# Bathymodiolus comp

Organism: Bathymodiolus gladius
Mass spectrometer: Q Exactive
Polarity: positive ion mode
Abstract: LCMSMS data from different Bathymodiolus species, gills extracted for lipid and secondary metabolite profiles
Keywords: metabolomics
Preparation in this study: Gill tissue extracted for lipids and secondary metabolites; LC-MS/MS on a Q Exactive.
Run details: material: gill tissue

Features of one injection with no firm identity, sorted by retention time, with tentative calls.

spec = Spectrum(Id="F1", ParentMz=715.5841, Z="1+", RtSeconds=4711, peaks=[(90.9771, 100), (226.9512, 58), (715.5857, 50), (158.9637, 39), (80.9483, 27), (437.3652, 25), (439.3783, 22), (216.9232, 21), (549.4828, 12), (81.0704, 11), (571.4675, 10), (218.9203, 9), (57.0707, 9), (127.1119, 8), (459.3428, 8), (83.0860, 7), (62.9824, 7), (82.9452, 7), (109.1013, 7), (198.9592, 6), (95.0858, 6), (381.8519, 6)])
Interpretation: Best ion formula, uncertain: C43H80NaO6+. This spectrum alone may not be enough to confirm it. Much of the strong signal is not assigned to this ion.

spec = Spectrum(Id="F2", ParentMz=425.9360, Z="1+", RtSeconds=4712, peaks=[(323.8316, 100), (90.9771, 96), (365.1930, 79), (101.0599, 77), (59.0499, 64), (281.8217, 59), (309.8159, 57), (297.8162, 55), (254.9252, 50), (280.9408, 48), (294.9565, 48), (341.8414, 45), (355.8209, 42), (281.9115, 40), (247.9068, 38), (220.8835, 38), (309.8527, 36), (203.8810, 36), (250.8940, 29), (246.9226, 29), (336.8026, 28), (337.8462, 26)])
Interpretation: Reads as inorganic or metal-containing ion.

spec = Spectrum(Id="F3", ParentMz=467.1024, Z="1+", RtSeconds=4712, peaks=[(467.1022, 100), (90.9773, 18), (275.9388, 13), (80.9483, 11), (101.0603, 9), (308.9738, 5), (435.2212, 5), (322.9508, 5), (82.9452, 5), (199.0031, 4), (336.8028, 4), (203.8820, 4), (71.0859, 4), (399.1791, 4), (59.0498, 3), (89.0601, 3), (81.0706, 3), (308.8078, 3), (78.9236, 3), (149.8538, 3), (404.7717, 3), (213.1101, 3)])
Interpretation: Reads as inorganic or metal-containing ion.

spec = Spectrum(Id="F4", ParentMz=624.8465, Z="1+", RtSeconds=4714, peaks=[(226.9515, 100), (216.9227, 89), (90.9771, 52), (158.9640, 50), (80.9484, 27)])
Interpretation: Reads as inorganic or metal-containing ion.

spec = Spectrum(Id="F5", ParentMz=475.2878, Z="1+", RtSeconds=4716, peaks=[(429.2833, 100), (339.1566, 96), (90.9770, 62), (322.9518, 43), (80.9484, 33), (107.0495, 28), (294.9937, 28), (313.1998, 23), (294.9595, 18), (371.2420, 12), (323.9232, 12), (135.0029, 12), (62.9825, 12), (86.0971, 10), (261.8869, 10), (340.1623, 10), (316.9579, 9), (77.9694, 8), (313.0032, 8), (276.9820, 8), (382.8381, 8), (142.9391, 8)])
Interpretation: Losses from the precursor: CH2O2 to 429.2833. By mass alone: 107.0495 C7H7O+, 86.0971 C5H12N+.

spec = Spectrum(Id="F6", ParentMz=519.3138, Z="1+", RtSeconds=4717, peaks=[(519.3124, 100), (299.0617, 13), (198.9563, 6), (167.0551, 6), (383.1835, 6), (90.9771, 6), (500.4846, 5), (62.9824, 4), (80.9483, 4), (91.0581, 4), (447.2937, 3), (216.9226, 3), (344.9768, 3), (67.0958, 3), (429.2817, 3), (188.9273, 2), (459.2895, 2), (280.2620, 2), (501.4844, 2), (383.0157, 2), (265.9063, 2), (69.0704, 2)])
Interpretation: By mass alone: 69.0704 C5H9+.

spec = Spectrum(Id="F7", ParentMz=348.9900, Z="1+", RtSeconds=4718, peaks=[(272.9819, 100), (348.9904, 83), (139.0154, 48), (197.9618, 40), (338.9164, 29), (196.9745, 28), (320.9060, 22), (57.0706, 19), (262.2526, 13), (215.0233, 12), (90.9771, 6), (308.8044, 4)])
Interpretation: [M+Na]+ of C9H18Cl3O4P; best candidate, uncertain: Tris(1-chloro-2-propyl)phosphate, CC(CCl)OP(=O)(OC(C)CCl)OC(C)CCl. Class: Organic phosphoric acids and derivatives.
Possible structures for C9H18Cl3O4P [M+Na]+ (probability): Tris(1-chloro-2-propyl)phosphate, CC(CCl)OP(=O)(OC(C)CCl)OC(C)CCl 0.51; Tris(3-chloropropyl) phosphate, O=P(OCCCCl)(OCCCCl)OCCCCl 0.08; Tris(2-chloropropyl) phosphate, CC(Cl)COP(=O)(OCC(C)Cl)OCC(C)Cl 0.06; bis(1-chloropropan-2-yl) 2-chloropropyl phosphate, CC(Cl)COP(=O)(OC(C)CCl)OC(C)CCl 0.04; something else 0.31
Peak assignments: 348.9904 C9H18Cl3NaO4P+ precursor; 272.9819 C6H13Cl2NaO4P+ (loss of C3H5Cl); 57.0706 C4H9+

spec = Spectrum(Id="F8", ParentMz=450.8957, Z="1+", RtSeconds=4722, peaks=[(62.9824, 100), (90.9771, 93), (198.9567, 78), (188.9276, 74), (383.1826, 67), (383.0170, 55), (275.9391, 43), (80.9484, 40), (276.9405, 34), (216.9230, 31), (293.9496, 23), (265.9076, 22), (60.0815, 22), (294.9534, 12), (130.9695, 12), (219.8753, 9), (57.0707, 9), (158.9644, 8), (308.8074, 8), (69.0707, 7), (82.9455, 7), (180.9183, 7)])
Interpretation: Reads as inorganic or metal-containing ion.

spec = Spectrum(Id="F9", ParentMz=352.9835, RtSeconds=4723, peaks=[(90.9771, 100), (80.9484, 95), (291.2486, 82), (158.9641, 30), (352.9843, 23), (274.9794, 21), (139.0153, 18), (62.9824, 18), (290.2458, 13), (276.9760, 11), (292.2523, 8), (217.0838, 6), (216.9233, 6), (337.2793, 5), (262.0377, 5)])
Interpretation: Reads as inorganic or metal-containing ion.

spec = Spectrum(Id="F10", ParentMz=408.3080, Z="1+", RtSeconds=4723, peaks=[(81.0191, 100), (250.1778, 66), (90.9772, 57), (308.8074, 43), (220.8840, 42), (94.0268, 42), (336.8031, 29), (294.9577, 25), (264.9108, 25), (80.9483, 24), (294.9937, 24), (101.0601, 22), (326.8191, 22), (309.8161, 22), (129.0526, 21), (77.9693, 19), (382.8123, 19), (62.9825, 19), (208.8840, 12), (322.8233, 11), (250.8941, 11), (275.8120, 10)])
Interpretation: By mass alone: 101.0601 C5H9O2+.

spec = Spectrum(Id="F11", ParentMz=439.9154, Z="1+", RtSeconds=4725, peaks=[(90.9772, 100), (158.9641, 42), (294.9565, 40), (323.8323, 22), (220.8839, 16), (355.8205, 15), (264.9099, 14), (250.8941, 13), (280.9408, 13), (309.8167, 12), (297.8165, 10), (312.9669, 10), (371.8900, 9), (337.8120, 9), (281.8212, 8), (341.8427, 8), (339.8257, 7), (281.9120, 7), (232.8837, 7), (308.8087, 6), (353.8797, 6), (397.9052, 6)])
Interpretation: Reads as inorganic or metal-containing ion.

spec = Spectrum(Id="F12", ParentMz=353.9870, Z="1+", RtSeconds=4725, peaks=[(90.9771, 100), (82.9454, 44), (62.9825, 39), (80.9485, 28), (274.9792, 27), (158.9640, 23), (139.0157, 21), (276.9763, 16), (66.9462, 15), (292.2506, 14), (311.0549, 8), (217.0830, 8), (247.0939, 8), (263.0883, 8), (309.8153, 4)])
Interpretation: Reads as inorganic or metal-containing ion.

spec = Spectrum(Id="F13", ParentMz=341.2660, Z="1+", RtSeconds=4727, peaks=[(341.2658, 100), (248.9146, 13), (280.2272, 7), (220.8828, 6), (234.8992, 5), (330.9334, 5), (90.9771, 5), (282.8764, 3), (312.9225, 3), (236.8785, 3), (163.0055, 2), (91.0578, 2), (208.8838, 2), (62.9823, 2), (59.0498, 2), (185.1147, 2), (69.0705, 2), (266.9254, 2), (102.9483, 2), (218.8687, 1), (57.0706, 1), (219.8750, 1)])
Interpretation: By mass alone: 69.0705 C5H9+, 59.0498 C3H7O+.

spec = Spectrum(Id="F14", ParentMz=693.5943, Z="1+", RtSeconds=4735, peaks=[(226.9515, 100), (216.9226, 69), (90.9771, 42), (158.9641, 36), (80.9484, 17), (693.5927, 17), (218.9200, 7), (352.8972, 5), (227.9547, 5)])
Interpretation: Reads as inorganic or metal-containing ion.

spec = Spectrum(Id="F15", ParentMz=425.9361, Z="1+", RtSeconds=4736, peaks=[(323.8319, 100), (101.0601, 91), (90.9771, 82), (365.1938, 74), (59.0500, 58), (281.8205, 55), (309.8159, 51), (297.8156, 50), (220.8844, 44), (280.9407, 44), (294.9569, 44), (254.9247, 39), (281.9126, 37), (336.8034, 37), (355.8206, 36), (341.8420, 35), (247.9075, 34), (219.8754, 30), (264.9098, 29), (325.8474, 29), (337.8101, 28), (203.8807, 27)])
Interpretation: Reads as inorganic or metal-containing ion.

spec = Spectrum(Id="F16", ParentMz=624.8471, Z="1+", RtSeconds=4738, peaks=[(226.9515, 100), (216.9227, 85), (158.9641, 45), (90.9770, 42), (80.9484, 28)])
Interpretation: Reads as inorganic or metal-containing ion.

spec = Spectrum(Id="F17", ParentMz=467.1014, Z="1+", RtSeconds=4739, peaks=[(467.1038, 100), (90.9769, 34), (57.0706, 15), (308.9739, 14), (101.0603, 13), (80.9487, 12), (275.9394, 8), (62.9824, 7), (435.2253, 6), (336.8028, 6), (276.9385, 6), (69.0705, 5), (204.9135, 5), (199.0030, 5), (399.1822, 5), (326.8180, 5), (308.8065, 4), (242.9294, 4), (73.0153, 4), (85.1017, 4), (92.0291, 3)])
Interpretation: Reads as inorganic or metal-containing ion.

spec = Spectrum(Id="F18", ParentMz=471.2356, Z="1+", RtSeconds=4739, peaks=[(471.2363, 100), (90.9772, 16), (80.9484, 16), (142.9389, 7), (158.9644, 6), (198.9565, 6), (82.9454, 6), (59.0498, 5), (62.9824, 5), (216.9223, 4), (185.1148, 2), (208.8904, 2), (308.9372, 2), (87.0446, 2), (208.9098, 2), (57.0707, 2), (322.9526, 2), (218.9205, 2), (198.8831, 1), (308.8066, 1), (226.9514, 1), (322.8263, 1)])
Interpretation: By mass alone: 87.0446 C4H7O2+, 59.0498 C3H7O+.

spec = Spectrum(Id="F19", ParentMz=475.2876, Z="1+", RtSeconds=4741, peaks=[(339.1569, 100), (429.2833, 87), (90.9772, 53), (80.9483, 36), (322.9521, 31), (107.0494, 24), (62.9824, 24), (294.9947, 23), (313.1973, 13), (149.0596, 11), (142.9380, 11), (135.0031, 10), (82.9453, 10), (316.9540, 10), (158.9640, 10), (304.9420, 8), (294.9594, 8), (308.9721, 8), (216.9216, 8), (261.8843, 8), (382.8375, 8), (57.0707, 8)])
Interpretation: Losses from the precursor: CH2O2 to 429.2833. By mass alone: 107.0494 C7H7O+.

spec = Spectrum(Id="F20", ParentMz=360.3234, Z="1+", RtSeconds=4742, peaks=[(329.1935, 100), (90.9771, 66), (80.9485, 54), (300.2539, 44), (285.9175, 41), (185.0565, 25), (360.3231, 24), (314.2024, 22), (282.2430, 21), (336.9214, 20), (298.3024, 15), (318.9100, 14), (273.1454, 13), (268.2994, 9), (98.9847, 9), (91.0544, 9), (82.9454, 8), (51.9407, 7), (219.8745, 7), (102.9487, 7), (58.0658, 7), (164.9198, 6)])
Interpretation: By mass alone: 91.0544 C7H7+, 58.0658 C3H8N+.

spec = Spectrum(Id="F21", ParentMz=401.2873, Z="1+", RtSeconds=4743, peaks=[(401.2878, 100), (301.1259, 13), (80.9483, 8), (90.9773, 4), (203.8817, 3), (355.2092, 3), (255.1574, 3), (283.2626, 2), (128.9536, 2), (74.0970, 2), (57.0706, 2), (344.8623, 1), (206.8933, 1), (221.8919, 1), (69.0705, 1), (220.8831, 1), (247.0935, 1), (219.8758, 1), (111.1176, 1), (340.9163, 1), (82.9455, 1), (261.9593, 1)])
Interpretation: By mass alone: 111.1176 C8H15+, 74.0970 C4H12N+, 69.0705 C5H9+.

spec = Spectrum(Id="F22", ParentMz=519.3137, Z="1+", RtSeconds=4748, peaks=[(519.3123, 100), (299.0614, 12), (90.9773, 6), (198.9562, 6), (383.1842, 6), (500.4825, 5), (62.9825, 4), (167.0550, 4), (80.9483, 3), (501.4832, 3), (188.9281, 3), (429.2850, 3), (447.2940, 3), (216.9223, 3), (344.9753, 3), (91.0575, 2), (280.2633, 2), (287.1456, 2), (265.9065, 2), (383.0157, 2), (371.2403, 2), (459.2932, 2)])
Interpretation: Losses from the precursor: C2H4O2 to 459.2932.
